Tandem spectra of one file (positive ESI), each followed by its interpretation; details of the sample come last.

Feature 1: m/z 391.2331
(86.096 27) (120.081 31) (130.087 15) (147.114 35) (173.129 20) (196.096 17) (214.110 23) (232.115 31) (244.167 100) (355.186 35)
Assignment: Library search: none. No confident formula. Low-mass fragments fit 120.081 C8H10N+, 86.096 C5H12N+. Possible markers: 120.081 (phenylalanine immonium), 86.096 (leucine or isoleucine immonium). Observed at 82 s.

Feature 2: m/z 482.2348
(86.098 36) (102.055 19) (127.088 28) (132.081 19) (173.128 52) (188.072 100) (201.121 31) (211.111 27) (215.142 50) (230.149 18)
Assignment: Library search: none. No confident formula. Low-mass fragments fit 132.081 C9H10N+, 102.055 C4H8NO2+. Observed at 123 s.

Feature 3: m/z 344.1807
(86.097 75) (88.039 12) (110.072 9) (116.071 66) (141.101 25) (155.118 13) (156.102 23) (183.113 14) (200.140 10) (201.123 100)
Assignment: [M+H]+ of C15H25N3O6; a weak lead is Asp-Ile-Pro, CCC(C)C(NC(=O)C(N)CC(=O)O)C(=O)N1CCCC1C(=O)O or something close to it. Observed at 141 s.
Ranked candidates for C15H25N3O6 [M+H]+: 0.38 Asp-Ile-Pro, CCC(C)C(NC(=O)C(N)CC(=O)O)C(=O)N1CCCC1C(=O)O; 0.04 Asp-Leu-Pro, CC(C)CC(NC(=O)C(N)CC(=O)O)C(=O)N1CCCC1C(=O)O; 0.58 not listed
Peak formulas, by exact mass: 201.123 C9H17N2O3+ (C6H9NO3 lost); 200.140 C9H18N3O2+ (C6H8O4 lost); 183.113 C9H15N2O2+ (C6H11NO4 lost); 156.102 C8H14NO2+ (C7H12N2O4 lost); 155.118 C8H15N2O+ (C7H11NO5 lost); 116.071 C5H10NO2+; 110.072 C5H8N3+; 88.039 C3H6NO2+; 86.097 C5H12N+

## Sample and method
Source: Bacteroides dorei
Mass spectrometer: maXis
Sample metadata: time: 72 h anaerobic incubation; medium: reinforced clostridial medium with bile salts; material: bacterial culture; method: polar C18 reverse phase, positive ESI, maXis Q-ToF; extract: methanol; strain: Bacteroides dorei 5_1_36/D4
Title: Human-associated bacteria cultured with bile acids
